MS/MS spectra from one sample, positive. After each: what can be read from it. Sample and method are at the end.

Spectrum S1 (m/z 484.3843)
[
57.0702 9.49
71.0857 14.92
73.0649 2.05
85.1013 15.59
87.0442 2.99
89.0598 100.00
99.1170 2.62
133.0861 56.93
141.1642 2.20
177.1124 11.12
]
Main product ions: 133.0861 C6H13O3+, 89.0598 C4H9O2+, 85.1013 C6H13+. [M+NH4]+ of C24H50O8; a weak lead is CCCCCCCCCCOCCOCCOCCOCCOCCOCCOCCO or something close to it. Class: Organooxygen compounds. Retention 19.7 min.
Candidates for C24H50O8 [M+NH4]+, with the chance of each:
CCCCCCCCCCOCCOCCOCCOCCOCCOCCOCCO 67%
none of these 33%

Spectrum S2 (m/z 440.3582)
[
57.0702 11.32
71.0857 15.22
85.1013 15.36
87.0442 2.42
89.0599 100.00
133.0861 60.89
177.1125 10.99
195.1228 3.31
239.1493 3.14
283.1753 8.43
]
Fragment formulas: 133.0861 C6H13O3+, 89.0599 C4H9O2+, 85.1013 C6H13+. [M+NH4]+ of C22H46O7; a weak lead is CCCCCCCCCCOCCOCCOCCOCCOCCOCCO or something close to it. Retention 19.8 min.
Candidates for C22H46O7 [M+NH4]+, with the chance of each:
CCCCCCCCCCOCCOCCOCCOCCOCCOCCO 63%
CC(C)CCCCCCCOCCOCCOCCOCCOCCOCCO 6%
none of these 31%

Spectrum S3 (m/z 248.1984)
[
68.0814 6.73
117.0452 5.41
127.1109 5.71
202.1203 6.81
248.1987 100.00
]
The ion is C14H27NNaO+. This ion alone may not settle the call. Retention 19.8 min.

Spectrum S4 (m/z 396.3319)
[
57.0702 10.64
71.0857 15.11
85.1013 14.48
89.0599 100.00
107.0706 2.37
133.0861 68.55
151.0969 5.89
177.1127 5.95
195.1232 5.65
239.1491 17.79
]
[M+NH4]+ of C20H42O6; a weak lead is 2-[2-[2-[2-(2-decoxyethoxy)ethoxy]ethoxy]ethoxy]ethanol, CCCCCCCCCCOCCOCCOCCOCCOCCO or something close to it. Class: Organooxygen compounds. Retention 19.8 min.
Candidates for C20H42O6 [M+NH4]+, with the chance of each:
2-[2-[2-[2-(2-decoxyethoxy)ethoxy]ethoxy]ethoxy]ethanol, CCCCCCCCCCOCCOCCOCCOCCOCCO 51%
CCCCC(C)CCCCOCCOCCOCCOCCOCCO 6%
CCCCCCC(C)CCOCCOCCOCCOCCOCCO 5%
CC(C)CCCCCCCOCCOCCOCCOCCOCCO 4%
CCCCCC(C)CCCOCCOCCOCCOCCOCCO 4%
none of these 30%

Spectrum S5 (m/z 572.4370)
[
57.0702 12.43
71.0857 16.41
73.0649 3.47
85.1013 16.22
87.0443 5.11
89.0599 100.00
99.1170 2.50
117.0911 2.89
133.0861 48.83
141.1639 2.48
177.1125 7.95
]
Peaks explained: 133.0861 C6H13O3+, 89.0599 C4H9O2+, 85.1013 C6H13+, 71.0857 C5H11+. [M+NH4]+ of C28H58O10; a weak lead is CCCCCCCCCCOCCOCCOCCOCCOCCOCCOCCOCCOCCO or something close to it. Retention 19.8 min.
Candidates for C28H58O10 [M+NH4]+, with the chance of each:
CCCCCCCCCCOCCOCCOCCOCCOCCOCCOCCOCCOCCO 54%
CC(C)CCCCCCCOCCOCCOCCOCCOCCOCCOCCOCCOCCO 4%
none of these 42%

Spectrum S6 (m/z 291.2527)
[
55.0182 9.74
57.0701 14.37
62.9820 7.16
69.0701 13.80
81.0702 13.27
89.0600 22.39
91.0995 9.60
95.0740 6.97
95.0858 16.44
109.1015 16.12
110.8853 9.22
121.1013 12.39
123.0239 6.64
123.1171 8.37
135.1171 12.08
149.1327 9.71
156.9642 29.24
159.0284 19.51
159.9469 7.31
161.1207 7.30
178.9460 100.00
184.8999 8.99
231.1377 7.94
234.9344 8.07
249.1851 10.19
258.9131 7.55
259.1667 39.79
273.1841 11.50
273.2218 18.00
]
The ion is C16H35O4+. This scan alone may not settle the call. Retention 19.8 min.

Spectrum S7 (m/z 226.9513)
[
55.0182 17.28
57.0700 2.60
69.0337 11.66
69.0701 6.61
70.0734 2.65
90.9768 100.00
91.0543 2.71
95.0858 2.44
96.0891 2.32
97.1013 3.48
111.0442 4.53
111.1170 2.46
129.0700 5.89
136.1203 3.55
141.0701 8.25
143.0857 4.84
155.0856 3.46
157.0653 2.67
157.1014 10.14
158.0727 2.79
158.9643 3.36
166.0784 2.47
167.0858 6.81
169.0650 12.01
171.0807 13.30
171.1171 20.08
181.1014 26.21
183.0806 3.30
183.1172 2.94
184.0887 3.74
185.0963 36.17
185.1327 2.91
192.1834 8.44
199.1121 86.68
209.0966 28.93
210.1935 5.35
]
Likely salt cluster ion: C3HO4F3Na3+. Retention 19.8 min.

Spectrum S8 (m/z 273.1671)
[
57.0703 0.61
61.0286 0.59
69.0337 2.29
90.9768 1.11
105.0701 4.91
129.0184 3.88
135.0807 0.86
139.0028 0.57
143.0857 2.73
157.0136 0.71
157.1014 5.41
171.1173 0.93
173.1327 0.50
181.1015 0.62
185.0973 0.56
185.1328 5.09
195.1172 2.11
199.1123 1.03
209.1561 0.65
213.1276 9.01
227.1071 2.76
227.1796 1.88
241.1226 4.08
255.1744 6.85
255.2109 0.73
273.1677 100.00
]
Low-mass fragments fit 157.1014 C12H13+, 143.0857 C11H11+, 105.0701 C8H9+. Retention 19.8 min.

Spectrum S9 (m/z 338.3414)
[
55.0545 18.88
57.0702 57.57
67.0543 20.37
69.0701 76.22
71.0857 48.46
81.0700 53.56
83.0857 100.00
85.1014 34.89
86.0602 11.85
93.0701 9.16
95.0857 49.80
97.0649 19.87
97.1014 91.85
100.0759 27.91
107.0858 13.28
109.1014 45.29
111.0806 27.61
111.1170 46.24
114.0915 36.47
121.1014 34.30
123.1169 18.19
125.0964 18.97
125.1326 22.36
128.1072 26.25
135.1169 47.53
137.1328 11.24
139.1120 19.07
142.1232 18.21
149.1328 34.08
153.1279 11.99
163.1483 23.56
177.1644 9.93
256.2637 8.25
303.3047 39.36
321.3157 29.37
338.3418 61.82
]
Fragment formulas: 97.1014 C7H13+, 95.0857 C7H11+, 83.0857 C6H11+, 81.0700 C6H9+, 69.0701 C5H9+, 57.0702 C4H9+. Ion C22H44NO+, likely [M+H]+ of C22H43NO; structure open. Retention 19.8 min.

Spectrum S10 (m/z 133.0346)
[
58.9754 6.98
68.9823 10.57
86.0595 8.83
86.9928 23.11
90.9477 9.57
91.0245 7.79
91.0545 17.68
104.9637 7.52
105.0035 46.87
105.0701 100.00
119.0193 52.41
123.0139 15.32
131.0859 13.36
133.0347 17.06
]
Likely magnesium adduct ion: MgC3H9O4+. Retention 19.9 min.

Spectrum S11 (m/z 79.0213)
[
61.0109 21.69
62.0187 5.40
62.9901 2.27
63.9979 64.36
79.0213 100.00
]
Best structure, with high confidence: Dimethyl sulfoxide, C[S+](C)[O-] (C2H6OS, [M+H]+). Retention 19.9 min.
Candidates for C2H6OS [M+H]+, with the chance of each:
Dimethyl sulfoxide, C[S+](C)[O-] 90%
none of these 10%

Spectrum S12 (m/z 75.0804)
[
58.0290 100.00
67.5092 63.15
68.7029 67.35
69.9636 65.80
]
Tentative composition C4H11O+. This scan alone may not settle the call. Retention 19.9 min.

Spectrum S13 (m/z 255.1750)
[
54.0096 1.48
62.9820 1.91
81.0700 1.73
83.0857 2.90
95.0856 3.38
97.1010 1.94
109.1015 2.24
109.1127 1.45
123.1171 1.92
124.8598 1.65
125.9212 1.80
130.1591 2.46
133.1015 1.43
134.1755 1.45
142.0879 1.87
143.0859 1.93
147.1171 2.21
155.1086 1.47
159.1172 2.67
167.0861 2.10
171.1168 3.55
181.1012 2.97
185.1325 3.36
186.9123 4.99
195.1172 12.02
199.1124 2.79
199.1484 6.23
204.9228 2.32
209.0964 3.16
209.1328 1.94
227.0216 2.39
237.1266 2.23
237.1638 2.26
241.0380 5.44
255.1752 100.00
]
The ion is C13H28NaOS+. This ion alone may not settle the call. Retention 20.0 min.

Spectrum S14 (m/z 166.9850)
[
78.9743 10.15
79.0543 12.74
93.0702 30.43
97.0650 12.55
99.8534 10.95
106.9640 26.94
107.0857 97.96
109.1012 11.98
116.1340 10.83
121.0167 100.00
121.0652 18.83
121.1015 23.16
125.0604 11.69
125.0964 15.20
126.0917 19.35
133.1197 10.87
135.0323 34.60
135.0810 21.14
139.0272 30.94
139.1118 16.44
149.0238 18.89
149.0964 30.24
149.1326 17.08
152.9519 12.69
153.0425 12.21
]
Likely inorganic or metal-containing ion. This scan alone may not settle the call. Retention 20.0 min.

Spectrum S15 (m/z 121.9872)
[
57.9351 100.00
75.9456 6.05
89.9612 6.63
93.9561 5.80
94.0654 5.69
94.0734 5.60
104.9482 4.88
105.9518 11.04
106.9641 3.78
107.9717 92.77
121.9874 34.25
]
Likely inorganic or metal-containing ion. Retention 20.0 min.

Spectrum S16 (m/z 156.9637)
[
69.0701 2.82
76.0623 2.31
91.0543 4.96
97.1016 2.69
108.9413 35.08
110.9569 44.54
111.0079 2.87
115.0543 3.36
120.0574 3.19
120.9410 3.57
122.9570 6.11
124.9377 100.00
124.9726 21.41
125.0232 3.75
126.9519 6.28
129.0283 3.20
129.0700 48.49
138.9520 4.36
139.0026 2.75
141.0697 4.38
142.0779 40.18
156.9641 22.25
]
Likely inorganic or metal-containing ion. Retention 20.0 min.

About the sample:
MS platform: Q Exactive HF
Material: river surface water
Extract: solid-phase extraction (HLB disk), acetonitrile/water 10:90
Setting: river, Luxembourg monitoring
Method: LC-HRMS Q Exactive HF, positive mode
Project: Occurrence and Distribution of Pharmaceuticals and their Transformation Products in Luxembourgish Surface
